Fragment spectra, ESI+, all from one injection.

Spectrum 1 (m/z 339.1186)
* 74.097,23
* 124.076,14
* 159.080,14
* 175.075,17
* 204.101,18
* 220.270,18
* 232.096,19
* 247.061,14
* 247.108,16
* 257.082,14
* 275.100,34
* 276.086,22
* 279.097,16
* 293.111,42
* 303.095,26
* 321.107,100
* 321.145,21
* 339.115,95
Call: Fragment formulas: 247.108 C13H15N2O3+, 247.061 C13H11O5+, 74.097 C4H12N+. Best ion formula, uncertain: C15H19N2O7+. RT = 1.4 min

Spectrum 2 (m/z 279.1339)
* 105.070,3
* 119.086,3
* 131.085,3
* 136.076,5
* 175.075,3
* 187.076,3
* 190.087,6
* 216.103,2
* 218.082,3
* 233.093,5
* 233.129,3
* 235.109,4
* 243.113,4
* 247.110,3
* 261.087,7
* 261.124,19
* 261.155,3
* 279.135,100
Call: Neutral losses: H2O to 261.124, 2 H2O to 243.113, CH2O2 to 233.129, C2H6O to 233.093. Peaks explained: 261.124 C14H17N2O3+, 243.113 C14H15N2O2+, 235.109 C12H15N2O3+, 233.093 C12H13N2O3+, 190.087 C11H12NO2+, 136.076 C8H10NO+. Ion C14H19N2O4+, likely [M+H]+ of C14H18N2O4; structure open. RT = 1.4 min

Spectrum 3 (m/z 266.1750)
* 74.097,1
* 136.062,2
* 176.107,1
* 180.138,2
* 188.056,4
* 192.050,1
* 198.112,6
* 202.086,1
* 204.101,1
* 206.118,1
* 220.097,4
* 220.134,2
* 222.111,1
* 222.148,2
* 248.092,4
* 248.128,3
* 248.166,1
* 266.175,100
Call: Neutral losses: H2O to 248.166, C2H6O to 220.134, C5H8 to 198.112. Main product ions: 220.134 C13H18NO2+, 206.118 C12H16NO2+, 198.112 C10H16NO3+, 176.107 C11H14NO+, 74.097 C4H12N+. Best ion formula, uncertain: C15H24NO3+. RT = 1.4 min

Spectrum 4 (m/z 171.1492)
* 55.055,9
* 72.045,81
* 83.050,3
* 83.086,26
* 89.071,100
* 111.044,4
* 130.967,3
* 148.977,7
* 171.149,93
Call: Fragment formulas: 89.071 C3H9N2O+, 83.086 C6H11+, 72.045 C3H6NO+, 55.055 C4H7+. Ion C9H19N2O+, likely [M+H]+ of C9H18N2O; structure open. RT = 1.4 min.
Structure candidates for C9H18N2O [M+H]+, most likely first: 3-Cyclohexyl-1,1-dimethylurea, CN(C)C(=O)NC1CCCCC1 14%; not listed 86%

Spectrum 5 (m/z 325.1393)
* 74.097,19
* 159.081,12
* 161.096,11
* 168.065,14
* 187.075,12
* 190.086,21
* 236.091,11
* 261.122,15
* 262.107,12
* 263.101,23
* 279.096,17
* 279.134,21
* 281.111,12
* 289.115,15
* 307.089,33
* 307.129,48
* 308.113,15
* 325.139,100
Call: Neutral losses: NH3 to 308.113, H2O to 307.129, CH2O2 to 279.134. Best ion formula, uncertain: C15H21N2O6+. This scan alone may not settle the call. RT = 1.4 min

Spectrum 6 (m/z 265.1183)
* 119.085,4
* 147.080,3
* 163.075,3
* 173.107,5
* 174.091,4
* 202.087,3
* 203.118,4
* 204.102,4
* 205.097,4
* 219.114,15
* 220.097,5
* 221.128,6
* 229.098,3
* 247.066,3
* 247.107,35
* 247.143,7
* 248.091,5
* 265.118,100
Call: Neutral losses: NH3 to 248.091, CO2 to 221.128, CH3NO to 220.097, CH2O2 to 219.114. Peaks explained: 221.128 C12H17N2O2+, 219.114 C12H15N2O2+, 173.107 C11H13N2+. Composition C13H17N2O4+; not identified further. RT = 1.4 min

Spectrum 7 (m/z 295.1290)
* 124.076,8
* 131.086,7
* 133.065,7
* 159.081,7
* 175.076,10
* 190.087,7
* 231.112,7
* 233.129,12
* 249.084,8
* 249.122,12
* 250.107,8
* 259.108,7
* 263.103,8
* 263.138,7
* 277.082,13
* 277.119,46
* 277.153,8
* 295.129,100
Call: Neutral losses: H2O to 277.119, CH4O to 263.103, 2 H2O to 259.108. Main product ions: 277.119 C14H17N2O4+, 233.129 C13H17N2O2+. Ion C14H19N2O5+, likely [M+H]+ of C14H18N2O5; structure open. RT = 1.4 min.
Structure candidates for C14H18N2O5 [M+H]+, most likely first: NC(=O)CCC(NC(Cc1ccccc1)C(=O)O)C(=O)O 9%; Aspartame, COC(=O)C(Cc1ccccc1)NC(=O)C(N)CC(=O)O 3%; not listed 88%

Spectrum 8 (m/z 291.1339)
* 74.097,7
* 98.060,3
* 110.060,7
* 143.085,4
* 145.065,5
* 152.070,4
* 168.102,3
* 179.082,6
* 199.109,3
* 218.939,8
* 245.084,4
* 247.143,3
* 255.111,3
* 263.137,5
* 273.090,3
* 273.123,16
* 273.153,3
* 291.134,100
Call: Ion C15H19N2O4+, likely [M+H]+ of C15H18N2O4; structure open. RT = 1.5 min

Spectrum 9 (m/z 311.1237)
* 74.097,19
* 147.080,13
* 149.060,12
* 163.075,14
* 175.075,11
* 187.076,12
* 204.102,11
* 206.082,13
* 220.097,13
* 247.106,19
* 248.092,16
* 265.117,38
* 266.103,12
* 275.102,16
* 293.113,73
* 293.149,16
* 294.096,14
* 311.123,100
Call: Neutral losses: CH3NO to 266.103. Best ion formula, uncertain: C14H19N2O6+. RT = 1.5 min

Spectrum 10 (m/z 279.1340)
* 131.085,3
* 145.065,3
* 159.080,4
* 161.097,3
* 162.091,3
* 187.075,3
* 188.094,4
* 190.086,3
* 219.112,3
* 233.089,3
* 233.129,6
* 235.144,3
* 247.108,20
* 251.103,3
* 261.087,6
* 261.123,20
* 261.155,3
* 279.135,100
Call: Neutral losses: H2O to 261.123, C2H4 to 251.103, CH4O to 247.108, CH2O2 to 233.129. Main product ions: 261.123 C14H17N2O3+, 247.108 C13H15N2O3+. Best ion formula, uncertain: C14H19N2O4+. RT = 1.5 min

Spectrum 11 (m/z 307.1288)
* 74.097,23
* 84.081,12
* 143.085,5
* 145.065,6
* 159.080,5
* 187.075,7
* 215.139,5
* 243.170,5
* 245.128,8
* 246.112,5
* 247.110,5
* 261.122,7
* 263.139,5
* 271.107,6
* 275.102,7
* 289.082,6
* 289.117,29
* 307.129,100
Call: Assigned ions: 245.128 C14H17N2O2+, 84.081 C5H10N+, 74.097 C4H12N+. Composition C15H19N2O5+; not identified further. RT = 1.5 min

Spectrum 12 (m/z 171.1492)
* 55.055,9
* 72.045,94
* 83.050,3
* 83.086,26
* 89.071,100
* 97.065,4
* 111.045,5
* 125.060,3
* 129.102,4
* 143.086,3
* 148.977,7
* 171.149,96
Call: Assigned ions: 89.071 C3H9N2O+, 72.045 C3H6NO+. Ion C9H19N2O+, likely [M+H]+ of C9H18N2O; structure open. RT = 1.5 min.
Structure candidates for C9H18N2O [M+H]+, most likely first: 3-Cyclohexyl-1,1-dimethylurea, CN(C)C(=O)NC1CCCCC1 14%; not listed 86%

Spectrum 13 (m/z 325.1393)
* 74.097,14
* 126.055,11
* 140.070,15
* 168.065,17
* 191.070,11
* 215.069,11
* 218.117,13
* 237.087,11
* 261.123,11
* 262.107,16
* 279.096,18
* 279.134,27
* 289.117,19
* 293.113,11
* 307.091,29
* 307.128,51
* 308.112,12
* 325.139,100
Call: Neutral losses: CH4O to 293.113, CH2O2 to 279.134. Main product ions: 279.134 C14H19N2O4+, 168.065 C8H10NO3+. Composition C15H21N2O6+; not identified further. RT = 1.5 min

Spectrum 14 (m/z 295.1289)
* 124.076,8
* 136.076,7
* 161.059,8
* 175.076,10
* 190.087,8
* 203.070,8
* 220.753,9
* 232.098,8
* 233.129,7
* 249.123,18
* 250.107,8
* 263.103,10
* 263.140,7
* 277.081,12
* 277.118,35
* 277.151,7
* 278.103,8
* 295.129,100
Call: Neutral losses: NH3 to 278.103, H2O to 277.118, CH4O to 263.103, CH2O2 to 249.123. Tentatively NC(=O)CCC(NC(Cc1ccccc1)C(=O)O)C(=O)O (C14H18N2O5, [M+H]+). RT = 1.5 min.
Structure candidates for C14H18N2O5 [M+H]+, most likely first: NC(=O)CCC(NC(Cc1ccccc1)C(=O)O)C(=O)O 50%; Aspartame, COC(=O)C(Cc1ccccc1)NC(=O)C(N)CC(=O)O 6%; Glutamylphenylalanine, NC(CCC(=O)NC(Cc1ccccc1)C(=O)O)C(=O)O 4%; not listed 40%

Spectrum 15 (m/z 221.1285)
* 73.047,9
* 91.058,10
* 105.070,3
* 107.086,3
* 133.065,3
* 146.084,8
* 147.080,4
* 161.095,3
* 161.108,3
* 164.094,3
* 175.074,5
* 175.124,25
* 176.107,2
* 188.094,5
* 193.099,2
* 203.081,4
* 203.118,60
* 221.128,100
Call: Neutral losses: H2O to 203.118, CH2O2 to 175.124. Ion C12H17N2O2+, likely [M+H]+ of C12H16N2O2; structure open. This scan alone may not settle the call. RT = 1.5 min

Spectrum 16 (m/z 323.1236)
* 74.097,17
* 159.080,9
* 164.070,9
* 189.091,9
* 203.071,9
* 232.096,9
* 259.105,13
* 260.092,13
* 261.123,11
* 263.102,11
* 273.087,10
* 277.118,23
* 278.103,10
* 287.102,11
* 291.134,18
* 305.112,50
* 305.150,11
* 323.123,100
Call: Neutral losses: 2 H2O to 287.102, CH3NO to 278.103. Peaks explained: 278.103 C14H16NO5+, 260.092 C14H14NO4+, 74.097 C4H12N+. Composition C15H19N2O6+; not identified further. RT = 1.6 min

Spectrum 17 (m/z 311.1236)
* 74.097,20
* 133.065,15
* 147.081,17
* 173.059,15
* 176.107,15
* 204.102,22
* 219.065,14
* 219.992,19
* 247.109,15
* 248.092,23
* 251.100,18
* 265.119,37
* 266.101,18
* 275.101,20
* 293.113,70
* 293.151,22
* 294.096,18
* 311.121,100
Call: Neutral losses: CH2O2 to 265.119, CH2O2 + H2O to 247.109. Small ions: 147.081 C10H11O+, 74.097 C4H12N+. No confident formula. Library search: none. RT = 1.6 min

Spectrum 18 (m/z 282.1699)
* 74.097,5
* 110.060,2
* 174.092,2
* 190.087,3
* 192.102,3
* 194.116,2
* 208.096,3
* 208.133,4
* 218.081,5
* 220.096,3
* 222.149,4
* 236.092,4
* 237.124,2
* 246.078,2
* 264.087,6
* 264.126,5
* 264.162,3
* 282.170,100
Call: Neutral losses: C2H4O2 to 222.149. Composition C15H24NO4+; not identified further. RT = 1.6 min

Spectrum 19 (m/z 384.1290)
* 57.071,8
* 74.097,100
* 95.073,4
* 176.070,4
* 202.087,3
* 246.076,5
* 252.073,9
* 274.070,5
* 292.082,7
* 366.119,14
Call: Neutral losses: H2O to 366.119. Ion C17H22NO9+, likely [M+H]+ of C17H21NO9; structure open. This scan alone may not settle the call. RT = 1.6 min

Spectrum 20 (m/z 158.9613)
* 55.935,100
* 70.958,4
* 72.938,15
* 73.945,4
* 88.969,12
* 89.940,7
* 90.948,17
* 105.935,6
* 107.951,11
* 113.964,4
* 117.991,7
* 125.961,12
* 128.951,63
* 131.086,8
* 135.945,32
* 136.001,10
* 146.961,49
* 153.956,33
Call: Likely inorganic or metal-containing ion. RT = 1.6 min

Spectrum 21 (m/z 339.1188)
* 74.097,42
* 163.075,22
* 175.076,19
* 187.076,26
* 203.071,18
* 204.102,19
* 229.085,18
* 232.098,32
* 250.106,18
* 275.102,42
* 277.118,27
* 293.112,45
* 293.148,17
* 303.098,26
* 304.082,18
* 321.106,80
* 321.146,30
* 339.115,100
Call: Neutral losses: H2O + NH3 to 304.082, 2 H2O to 303.098. No confident formula. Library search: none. RT = 1.6 min

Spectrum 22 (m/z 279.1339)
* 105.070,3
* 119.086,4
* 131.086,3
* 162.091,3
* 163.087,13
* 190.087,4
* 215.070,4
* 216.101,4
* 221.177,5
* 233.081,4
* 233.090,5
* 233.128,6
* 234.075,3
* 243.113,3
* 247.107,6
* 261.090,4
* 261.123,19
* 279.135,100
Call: Neutral losses: H2O to 261.123, CH4O to 247.107, 2 H2O to 243.113, CH2O2 to 233.128. Ion C14H19N2O4+, likely [M+H]+ of C14H18N2O4; structure open. RT = 1.6 min

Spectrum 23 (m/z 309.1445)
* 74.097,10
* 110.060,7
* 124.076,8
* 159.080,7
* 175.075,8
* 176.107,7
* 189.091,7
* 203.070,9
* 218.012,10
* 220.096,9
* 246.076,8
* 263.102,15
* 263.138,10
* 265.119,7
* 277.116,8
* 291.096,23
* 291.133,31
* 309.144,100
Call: Fragments: 246.076 C13H12NO4+, 175.075 C11H11O2+, 124.076 C7H10NO+, 74.097 C4H12N+. Ion C15H21N2O5+, likely [M+H]+ of C15H20N2O5; structure open. RT = 1.6 min

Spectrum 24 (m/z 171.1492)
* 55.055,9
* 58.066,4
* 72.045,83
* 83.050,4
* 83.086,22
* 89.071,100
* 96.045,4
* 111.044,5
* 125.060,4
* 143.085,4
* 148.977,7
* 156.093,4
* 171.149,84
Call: Main product ions: 89.071 C3H9N2O+, 83.086 C6H11+, 72.045 C3H6NO+. Ion C9H19N2O+, likely [M+H]+ of C9H18N2O; structure open. RT = 1.6 min.
Structure candidates for C9H18N2O [M+H]+, most likely first: 3-Cyclohexyl-1,1-dimethylurea, CN(C)C(=O)NC1CCCCC1 14%; not listed 86%

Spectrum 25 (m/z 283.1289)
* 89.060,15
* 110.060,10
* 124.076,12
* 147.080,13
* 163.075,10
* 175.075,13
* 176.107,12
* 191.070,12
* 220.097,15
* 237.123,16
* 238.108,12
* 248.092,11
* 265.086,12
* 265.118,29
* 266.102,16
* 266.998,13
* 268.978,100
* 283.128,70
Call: Neutral losses: H2O + NH3 to 248.092, CH3NO to 238.108, CH2O2 to 237.123. Fragments: 237.123 C12H17N2O3+, 220.097 C12H14NO3+, 147.080 C10H11O+, 89.060 C4H9O2+. Best ion formula, uncertain: C13H19N2O5+. RT = 1.6 min

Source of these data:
Source given for the study: environmental samples
Acquired on: Q Exactive HF
Preparation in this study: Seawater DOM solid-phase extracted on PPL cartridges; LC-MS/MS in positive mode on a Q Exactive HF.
Setting: ocean cast 67
Extract: PPL solid-phase extraction
Method: LC-MS/MS positive mode, Q Exactive HF
Material: seawater dissolved organic matter
Dataset: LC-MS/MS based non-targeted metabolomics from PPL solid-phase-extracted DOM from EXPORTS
Keywords: DOM, LC-MS/MS
MassIVE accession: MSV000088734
